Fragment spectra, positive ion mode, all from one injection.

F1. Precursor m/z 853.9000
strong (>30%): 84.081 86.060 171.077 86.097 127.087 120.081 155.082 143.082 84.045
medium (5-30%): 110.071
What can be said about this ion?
Small ions: 171.077 C7H11N2O3+, 155.082 C7H11N2O2+, 143.082 C6H11N2O2+, 127.087 C6H11N2O+, 120.081 C8H10N+, 110.071 C5H8N3+, 86.097 C5H12N+, 86.060 C4H8NO+, 84.081 C5H10N+, 84.045 C4H6NO+. Commonly read as 120.081 (phenylalanine immonium), 110.071 (histidine immonium), 86.097 (leucine or isoleucine immonium), though other structures fit. No formula scored well. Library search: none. Observed at 8.3 min.

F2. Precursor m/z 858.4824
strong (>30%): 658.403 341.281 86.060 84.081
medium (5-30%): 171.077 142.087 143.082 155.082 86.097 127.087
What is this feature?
Small ions: 171.077 C7H11N2O3+, 155.082 C7H11N2O2+, 143.082 C6H11N2O2+, 142.087 C7H12NO2+, 127.087 C6H11N2O+, 86.097 C5H12N+, 86.060 C4H8NO+, 84.081 C5H10N+. Commonly read as 86.097 (leucine or isoleucine immonium), 84.081 (lysine or pipecolate immonium), though other structures fit. No formula scored well. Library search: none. Observed at 8.2 min.

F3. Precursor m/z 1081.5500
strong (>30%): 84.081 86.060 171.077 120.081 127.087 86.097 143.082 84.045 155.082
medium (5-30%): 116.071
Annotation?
Small ions: 171.077 C7H11N2O3+, 155.082 C7H11N2O2+, 143.082 C6H11N2O2+, 127.087 C6H11N2O+, 120.081 C8H10N+, 116.071 C5H10NO2+, 86.097 C5H12N+, 86.060 C4H8NO+, 84.081 C5H10N+, 84.045 C4H6NO+. Commonly read as 120.081 (phenylalanine immonium), 86.097 (leucine or isoleucine immonium), 84.081 (lysine or pipecolate immonium), though other structures fit. No formula scored well. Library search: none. Observed at 8.2 min.

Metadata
Source given for the study: environmental samples
Mass spectrometer: Q Exactive
Preparation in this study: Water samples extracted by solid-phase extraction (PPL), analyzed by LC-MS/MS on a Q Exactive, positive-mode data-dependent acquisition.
Setting: coral reef, Moorea
Material: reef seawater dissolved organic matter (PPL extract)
Extract: solid-phase extraction (PPL)
Title: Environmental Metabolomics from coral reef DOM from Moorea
